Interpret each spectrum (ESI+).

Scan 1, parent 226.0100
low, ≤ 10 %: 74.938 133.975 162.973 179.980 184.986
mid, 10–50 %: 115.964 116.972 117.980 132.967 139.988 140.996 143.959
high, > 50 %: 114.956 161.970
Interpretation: Reads as inorganic or metal-containing ion. (p = 0.80). Eluted at 432 s.

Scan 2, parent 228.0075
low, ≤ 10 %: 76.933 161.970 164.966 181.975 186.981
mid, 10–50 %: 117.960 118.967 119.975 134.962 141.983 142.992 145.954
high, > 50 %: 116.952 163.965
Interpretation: Reads as inorganic or metal-containing ion. (p = 0.80). Eluted at 422 s.

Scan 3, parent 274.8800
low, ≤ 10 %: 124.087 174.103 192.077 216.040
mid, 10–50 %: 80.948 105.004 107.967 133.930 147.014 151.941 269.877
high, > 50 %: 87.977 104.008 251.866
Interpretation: Reads as inorganic or metal-containing ion. (p = 0.80). Eluted at 443 s.

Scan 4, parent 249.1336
low, ≤ 10 %: 81.070 148.087 149.071
mid, 10–50 %: 125.071 150.066 162.042 165.114 166.097 190.097 191.081 207.124 208.108 249.135
high, > 50 %: 124.087
Interpretation: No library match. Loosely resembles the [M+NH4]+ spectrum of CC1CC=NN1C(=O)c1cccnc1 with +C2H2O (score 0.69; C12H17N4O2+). Candidate ion formulas, none certain: C12H17N4O2+ (score 0.83, explains 92%). If right, neutral C12H16N4O2, [M+H]+. Assuming C12H17N4O2+: fragments: 208.108 C10H14N3O2+, 207.124 C10H15N4O+, 191.081 C10H11N2O2+, 190.097 C10H12N3O+, 166.097 C8H12N3O+, 165.114 C8H13N4+, 150.066 C7H8N3O+, 149.071 C8H9N2O+, 148.087 C8H10N3+, 125.071 C6H9N2O+, 124.087 C6H10N3+, 81.070 C6H9+. Precursor loses C2H2O to 207.124. Eluted at 423 s.

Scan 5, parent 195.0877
mid, 10–50 %: 133.086 135.055 [C7H7N2O+ (loss of CH4N2O)] 135.066 [C6H7N4+ (loss of C2H4O2)] 135.091 136.051 [C6H6N3O+ (loss of C2H5NO)] 150.066 [C7H8N3O+ (loss of CH3NO)] 152.082 [C7H10N3O+ (loss of HNCO)] 153.076 [C6H9N4O+ (loss of C2H2O)] 154.062 [C6H8N3O2+ (loss of C2H3N)] 154.097 178.097 195.088 [C8H11N4O2+ precursor]
high, > 50 %: 89.060 136.087 [C7H10N3+ (loss of CHNO2)]
Interpretation: Ion C8H11N4O2+, likely [M+H]+ of C8H10N4O2; structure open. (p = 0.87). Eluted at 424 s.
Chance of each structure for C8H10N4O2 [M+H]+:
  CC(=O)Nc1cc(NC(C)=O)ncn1 (0.10)
  other (0.90)

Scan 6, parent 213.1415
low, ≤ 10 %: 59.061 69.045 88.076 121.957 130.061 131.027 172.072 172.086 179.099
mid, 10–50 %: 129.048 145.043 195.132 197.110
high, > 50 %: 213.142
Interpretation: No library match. No confident formula. Precursor loses H2O to 195.132. Eluted at 439 s.

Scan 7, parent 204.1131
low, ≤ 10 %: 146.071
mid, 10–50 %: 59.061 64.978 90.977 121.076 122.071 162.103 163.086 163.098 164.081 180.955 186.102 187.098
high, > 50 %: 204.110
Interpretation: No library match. No confident formula. Precursor loses H2O to 186.102, C2H2O to 162.103. Eluted at 444 s.

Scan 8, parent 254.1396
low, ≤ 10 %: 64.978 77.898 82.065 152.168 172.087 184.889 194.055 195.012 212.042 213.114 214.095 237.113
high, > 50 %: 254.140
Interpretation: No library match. No confident formula. Precursor loses NH3 to 237.113. Eluted at 440 s.

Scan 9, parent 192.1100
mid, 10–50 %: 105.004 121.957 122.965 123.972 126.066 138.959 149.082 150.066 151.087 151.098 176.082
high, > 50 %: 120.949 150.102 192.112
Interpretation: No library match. No confident formula. Eluted at 433 s.

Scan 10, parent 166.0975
low, ≤ 10 %: 84.946 102.956 115.964 116.972 125.091 125.972 126.066 [C5H8N3O+ (loss of C3H4)]
mid, 10–50 %: 84.045 [C4H6NO+ (loss of C4H6N2)] 85.040 [C3H5N2O+ (loss of C5H7N)] 125.071 [C6H9N2O+ (loss of C2H3N)] 125.082 149.071 [C8H9N2O+ (loss of NH3)] 166.098 [C8H12N3O+ precursor]
high, > 50 %: 124.087 [C6H10N3+ (loss of C2H2O)]
Interpretation: Ion C8H12N3O+, likely [M+H]+ of C8H11N3O; structure open. (p = 0.85). Eluted at 418 s.
Chance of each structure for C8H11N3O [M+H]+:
  N-(2,5-dimethylpyrimidin-4-yl)acetamide, CC(=O)Nc1nc(C)ncc1C (in silico) (0.09)
  CC(=O)Nc1cnc(C)nc1C (in silico) (0.04)
  CC(=O)Nc1nc(C)cnc1C (in silico) (0.04)
  other (0.83)

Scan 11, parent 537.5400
low, ≤ 10 %: 64.978 80.948 90.977 148.899 176.855 300.309 430.947
mid, 10–50 %: 281.295 [C18H37N2+] 283.281 299.306 [C18H39N2O+]
high, > 50 %: 282.278 [C18H36NO+]
Interpretation: Tentatively N-[2-(hexadecanoylamino)ethyl]hexadecanamide, CCCCCCCCCCCCCCCC(=O)NCCNC(=O)CCCCCCCCCCCCCCC or a related isomer (C34H68N2O2, [M+H]+). (p = 0.57). Eluted at 442 s.
Chance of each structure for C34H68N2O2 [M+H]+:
  N-[2-(hexadecanoylamino)ethyl]hexadecanamide, CCCCCCCCCCCCCCCC(=O)NCCNC(=O)CCCCCCCCCCCCCCC (0.57)
  other (0.43)

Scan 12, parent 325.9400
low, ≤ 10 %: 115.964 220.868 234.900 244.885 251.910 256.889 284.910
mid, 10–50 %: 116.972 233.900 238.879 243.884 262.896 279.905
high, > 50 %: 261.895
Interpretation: Reads as inorganic or metal-containing ion. (p = 0.80). Eluted at 420 s.

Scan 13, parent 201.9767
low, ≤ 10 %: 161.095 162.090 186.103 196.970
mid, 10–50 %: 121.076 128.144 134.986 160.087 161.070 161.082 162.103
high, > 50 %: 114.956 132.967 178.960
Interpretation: Reads as inorganic or metal-containing ion. (p = 0.80). Eluted at 435 s.

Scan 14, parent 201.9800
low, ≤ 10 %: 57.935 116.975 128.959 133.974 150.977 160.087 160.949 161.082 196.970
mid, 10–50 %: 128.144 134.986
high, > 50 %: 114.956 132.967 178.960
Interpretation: Reads as inorganic or metal-containing ion. (p = 0.80). Eluted at 423 s.

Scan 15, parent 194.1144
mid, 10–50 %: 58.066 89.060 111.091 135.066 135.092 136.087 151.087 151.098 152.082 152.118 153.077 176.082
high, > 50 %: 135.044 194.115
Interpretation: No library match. No confident formula. Eluted at 443 s.

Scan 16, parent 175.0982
low, ≤ 10 %: 92.903 116.971 135.056 135.066 [C6H7N4+ (loss of C3H4)] 169.951
mid, 10–50 %: 133.076 [C8H9N2+ (loss of CH2N2)] 133.930 134.071 [C7H8N3+ (loss of C2H3N)] 136.099 148.086 [C8H10N3+ (loss of HCN)] 151.941 158.071 [C9H8N3+ (loss of NH3)] 159.066 [C8H7N4+ (loss of CH4)]
high, > 50 %: 175.098 [C9H11N4+ precursor]
Interpretation: Ion formula probably C9H11N4+. A better scan would help confirm this. (p = 0.84). Eluted at 432 s.

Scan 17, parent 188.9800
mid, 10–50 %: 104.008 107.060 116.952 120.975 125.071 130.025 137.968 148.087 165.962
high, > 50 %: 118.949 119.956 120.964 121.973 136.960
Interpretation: Reads as inorganic or metal-containing ion. (p = 0.80). Eluted at 429 s.

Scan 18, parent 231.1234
mid, 10–50 %: 83.061 [C4H7N2+] 87.977 90.977 104.008 107.060 [C6H7N2+] 118.949 121.973 148.087 [C8H10N3+ (loss of C4H5NO)] 149.071 [C8H9N2O+ (loss of C4H6N2)] 162.998 165.963 190.097 [C10H12N3O+ (loss of C2H3N)]
high, > 50 %: 150.066 [C7H8N3O+ (loss of C5H7N)] 231.123 [C12H15N4O+ precursor]
Interpretation: Ion formula probably C12H15N4O+. This ion alone may not settle the call. (p = 0.51). Eluted at 443 s.

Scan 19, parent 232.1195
low, ≤ 10 %: 87.019 104.046 120.949 123.972 151.070 167.962 190.096
mid, 10–50 %: 83.061 [C4H7N2+] 107.060 [C6H7N2+] 130.025 148.087 [C8H10N3+ (loss of C3H4N2O)] 173.031 232.120 [C11H14N5O+ precursor]
high, > 50 %: 150.066 [C7H8N3O+ (loss of C4H6N2)]
Interpretation: Ion C11H14N5O+, likely [M+H]+ of C11H13N5O; structure open. (p = 0.84). Eluted at 420 s.

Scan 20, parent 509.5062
low, ≤ 10 %: 57.070 [C4H9+] 89.060 133.086 254.272 272.280
mid, 10–50 %: 253.264 [C16H33N2+] 255.251 271.274 [C16H35N2O+] 281.295 [C18H37N2+] 283.283 299.305 [C18H39N2O+] 509.501 [C32H65N2O2+ precursor]
high, > 50 %: 254.248 [C16H32NO+] 282.278 [C18H36NO+]
Interpretation: Likely N-[2-(tetradecanoylamino)ethyl]hexadecanamide, CCCCCCCCCCCCCCCC(=O)NCCNC(=O)CCCCCCCCCCCCC or a close isomer (C32H64N2O2, [M+H]+). (p = 0.78). Eluted at 428 s.
Chance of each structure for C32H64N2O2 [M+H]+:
  N-[2-(tetradecanoylamino)ethyl]hexadecanamide, CCCCCCCCCCCCCCCC(=O)NCCNC(=O)CCCCCCCCCCCCC (0.78)
  other (0.22)

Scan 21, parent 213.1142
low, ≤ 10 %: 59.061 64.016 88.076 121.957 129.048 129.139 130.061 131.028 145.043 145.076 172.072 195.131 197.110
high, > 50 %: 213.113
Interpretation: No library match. No confident formula. Eluted at 430 s.

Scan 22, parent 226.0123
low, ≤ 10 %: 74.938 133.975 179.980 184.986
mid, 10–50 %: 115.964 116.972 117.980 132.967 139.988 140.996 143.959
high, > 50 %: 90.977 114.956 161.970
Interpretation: Reads as inorganic or metal-containing ion. (p = 0.80). Eluted at 442 s.

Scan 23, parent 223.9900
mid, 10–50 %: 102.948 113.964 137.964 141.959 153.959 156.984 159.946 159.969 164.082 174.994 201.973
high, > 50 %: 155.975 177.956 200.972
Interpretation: Reads as inorganic or metal-containing ion. (p = 0.80). Eluted at 420 s.

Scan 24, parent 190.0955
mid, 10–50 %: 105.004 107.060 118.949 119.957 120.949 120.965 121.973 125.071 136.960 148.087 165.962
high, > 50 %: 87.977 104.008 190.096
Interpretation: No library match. No confident formula. Eluted at 438 s.

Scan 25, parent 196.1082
mid, 10–50 %: 59.061 [C2H7N2+] 85.040 [C3H5N2O+] 89.060 113.071 [C5H9N2O+ (loss of C4H5NO)] 135.066 135.092 [C8H11N2+ (loss of CH3NO2)] 137.071 [C7H9N2O+ (loss of C2H5NO)] 150.066 [C7H8N3O+ (loss of C2H6O)] 153.077 153.113 154.097 [C7H12N3O+ (loss of C2H2O)] 178.097 [C9H12N3O+ (loss of H2O)] 196.106 [C9H14N3O2+ precursor]
high, > 50 %: 136.087 [C7H10N3+ (loss of C2H4O2)]
Interpretation: Ion C9H14N3O2+, likely [M+H]+ of C9H13N3O2; structure open. (p = 0.72). Eluted at 442 s.

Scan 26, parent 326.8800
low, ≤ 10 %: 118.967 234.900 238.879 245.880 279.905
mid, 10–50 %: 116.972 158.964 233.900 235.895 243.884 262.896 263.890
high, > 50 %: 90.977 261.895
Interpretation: Reads as inorganic or metal-containing ion. (p = 0.80). Eluted at 438 s.

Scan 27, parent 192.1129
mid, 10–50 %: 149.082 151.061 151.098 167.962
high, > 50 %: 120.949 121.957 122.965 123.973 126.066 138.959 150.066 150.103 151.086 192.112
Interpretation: Ion formula probably C10H14N3O+. The call may need more than this one scan. Eluted at 422 s.

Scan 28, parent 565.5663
low, ≤ 10 %: 300.309 328.340
mid, 10–50 %: 281.295 [C18H37N2+] 283.282 299.305 [C18H39N2O+] 309.326 [C20H41N2+] 311.313 327.337 [C20H43N2O+] 565.566 [C36H73N2O2+ precursor]
high, > 50 %: 282.278 [C18H36NO+] 310.309 [C20H40NO+]
Interpretation: Likely N-[2-(hexadecanoylamino)ethyl]octadecanamide, CCCCCCCCCCCCCCCCCC(=O)NCCNC(=O)CCCCCCCCCCCCCCC or a close isomer (C36H72N2O2, [M+H]+). Class: Fatty Acyls. (p = 0.73). Eluted at 442 s.
Chance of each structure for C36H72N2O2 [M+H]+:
  N-[2-(hexadecanoylamino)ethyl]octadecanamide, CCCCCCCCCCCCCCCCCC(=O)NCCNC(=O)CCCCCCCCCCCCCCC (0.73)
  other (0.27)

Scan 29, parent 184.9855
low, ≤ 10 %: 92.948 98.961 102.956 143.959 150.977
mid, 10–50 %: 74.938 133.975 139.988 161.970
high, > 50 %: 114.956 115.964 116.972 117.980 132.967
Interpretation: Reads as inorganic or metal-containing ion. (p = 0.80). Eluted at 439 s.

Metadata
Mass spectrometer: Q Exactive
Run type: blank
Dataset: ONR MouseStudy
